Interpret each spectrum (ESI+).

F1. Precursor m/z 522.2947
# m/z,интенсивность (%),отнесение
70.066,52,C4H8N+
72.081,52,C4H10N+
84.045,18,C4H6NO+
84.081,67,C5H10N+
86.097,64,C5H12N+
102.055,21,C4H8NO2+
120.081,100,C8H10N+
129.102,82,C6H13N2O+
130.087,41,C6H12NO2+
147.113,66,C6H15N2O2+
246.182,53,C11H24N3O3+
249.125,54,C13H17N2O3+
277.118,60,C14H17N2O4+
522.295,61,C25H40N5O7+ (precursor)
ID: Ion C25H40N5O7+, likely [M+H]+ of C25H39N5O7; structure open. Likely class: Polypeptides. Observed at 0.5 min.

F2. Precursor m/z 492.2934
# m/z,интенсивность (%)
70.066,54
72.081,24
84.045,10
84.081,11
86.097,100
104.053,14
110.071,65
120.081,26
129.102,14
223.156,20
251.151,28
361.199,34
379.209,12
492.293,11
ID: Small ions: 129.102 C6H13N2O+, 120.081 C8H10N+, 110.071 C5H8N3+, 86.097 C5H12N+, 84.081 C5H10N+, 84.045 C4H6NO+, 72.081 C4H10N+, 70.066 C4H8N+. Possible markers: 120.081 (phenylalanine immonium), 110.071 (histidine immonium), 86.097 (leucine or isoleucine immonium). No confident formula. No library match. Observed at 3.1 min.

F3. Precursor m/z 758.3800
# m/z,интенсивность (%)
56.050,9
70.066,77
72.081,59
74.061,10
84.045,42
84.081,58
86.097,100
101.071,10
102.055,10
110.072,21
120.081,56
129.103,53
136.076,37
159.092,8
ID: Small ions: 159.092 C10H11N2+, 136.076 C8H10NO+, 129.103 C6H13N2O+, 120.081 C8H10N+, 110.072 C5H8N3+, 102.055 C4H8NO2+, 101.071 C4H9N2O+, 86.097 C5H12N+, 84.081 C5H10N+, 84.045 C4H6NO+, 74.061 C3H8NO+, 72.081 C4H10N+, 70.066 C4H8N+, 56.050 C3H6N+. Possible markers: 136.076 (tyrosine immonium), 120.081 (phenylalanine immonium), 110.072 (histidine immonium). Ranked ion formulas (unconfirmed): C46H52N3O7+, score 0.08. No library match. Observed at 4.1 min.

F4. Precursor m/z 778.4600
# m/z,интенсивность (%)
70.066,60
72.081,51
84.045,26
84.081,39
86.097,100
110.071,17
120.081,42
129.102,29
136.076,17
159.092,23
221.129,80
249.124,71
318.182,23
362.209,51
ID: Small ions: 159.092 C10H11N2+, 136.076 C8H10NO+, 129.102 C6H13N2O+, 120.081 C8H10N+, 110.071 C5H8N3+, 86.097 C5H12N+, 84.081 C5H10N+, 84.045 C4H6NO+, 72.081 C4H10N+, 70.066 C4H8N+. Possible markers: 159.092 (tryptophan immonium), 136.076 (tyrosine immonium), 120.081 (phenylalanine immonium). No confident formula. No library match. Observed at 4.3 min.

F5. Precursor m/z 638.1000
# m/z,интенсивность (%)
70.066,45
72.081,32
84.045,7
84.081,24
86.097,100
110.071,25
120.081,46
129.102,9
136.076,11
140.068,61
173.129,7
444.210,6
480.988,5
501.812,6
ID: Small ions: 173.129 C8H17N2O2+, 136.076 C8H10NO+, 129.102 C6H13N2O+, 120.081 C8H10N+, 110.071 C5H8N3+, 86.097 C5H12N+, 84.081 C5H10N+, 84.045 C4H6NO+, 72.081 C4H10N+, 70.066 C4H8N+. Possible markers: 120.081 (phenylalanine immonium), 110.071 (histidine immonium), 86.097 (leucine or isoleucine immonium). No confident formula. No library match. Observed at 4.4 min.

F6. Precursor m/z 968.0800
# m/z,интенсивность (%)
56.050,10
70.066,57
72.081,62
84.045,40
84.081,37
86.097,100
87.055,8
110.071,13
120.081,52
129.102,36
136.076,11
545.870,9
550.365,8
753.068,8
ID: Small ions: 136.076 C8H10NO+, 129.102 C6H13N2O+, 120.081 C8H10N+, 110.071 C5H8N3+, 87.055 C3H7N2O+, 86.097 C5H12N+, 84.081 C5H10N+, 84.045 C4H6NO+, 72.081 C4H10N+, 70.066 C4H8N+, 56.050 C3H6N+. Possible markers: 120.081 (phenylalanine immonium), 86.097 (leucine or isoleucine immonium), 84.081 (lysine or pipecolate immonium). No confident formula. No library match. Observed at 4.8 min.

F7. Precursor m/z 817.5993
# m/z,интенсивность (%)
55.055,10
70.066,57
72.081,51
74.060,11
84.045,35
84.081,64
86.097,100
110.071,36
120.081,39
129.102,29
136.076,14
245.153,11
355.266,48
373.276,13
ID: Small ions: 136.076 C8H10NO+, 129.102 C6H13N2O+, 120.081 C8H10N+, 110.071 C5H8N3+, 86.097 C5H12N+, 84.081 C5H10N+, 84.045 C4H6NO+, 74.060 C3H8NO+, 72.081 C4H10N+, 70.066 C4H8N+, 55.055 C4H7+. Possible markers: 120.081 (phenylalanine immonium), 110.071 (histidine immonium), 86.097 (leucine or isoleucine immonium). No confident formula. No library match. Observed at 5.2 min.

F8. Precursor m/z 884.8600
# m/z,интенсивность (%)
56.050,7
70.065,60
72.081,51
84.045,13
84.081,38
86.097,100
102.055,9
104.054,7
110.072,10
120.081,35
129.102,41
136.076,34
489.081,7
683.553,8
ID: Small ions: 136.076 C8H10NO+, 129.102 C6H13N2O+, 120.081 C8H10N+, 110.072 C5H8N3+, 102.055 C4H8NO2+, 86.097 C5H12N+, 84.081 C5H10N+, 84.045 C4H6NO+, 72.081 C4H10N+, 70.065 C4H8N+, 56.050 C3H6N+. Possible markers: 136.076 (tyrosine immonium), 120.081 (phenylalanine immonium), 86.097 (leucine or isoleucine immonium). No confident formula. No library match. Observed at 5.2 min.

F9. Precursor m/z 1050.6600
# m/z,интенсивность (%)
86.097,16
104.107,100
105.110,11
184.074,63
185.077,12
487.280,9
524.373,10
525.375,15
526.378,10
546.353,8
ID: Small ions: 104.107 C5H14NO+, 86.097 C5H12N+. Possible markers: 104.107 (choline). No confident formula. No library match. Observed at 6.8 min.

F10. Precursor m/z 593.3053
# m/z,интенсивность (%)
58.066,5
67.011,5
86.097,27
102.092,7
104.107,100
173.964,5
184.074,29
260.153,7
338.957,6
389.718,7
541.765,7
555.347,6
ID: Small ions: 104.107 C5H14NO+, 102.092 C5H12NO+, 86.097 C5H12N+, 58.066 C3H8N+. Possible markers: 104.107 (choline). No confident formula. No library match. Observed at 6.8 min.

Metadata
Organism: Mus musculus
MS platform: Q Exactive
Extract: methanol-water (1:1)
Method: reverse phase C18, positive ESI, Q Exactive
Material: ileum
Dataset: ABX 3D Mouse Plates 1-16
Repository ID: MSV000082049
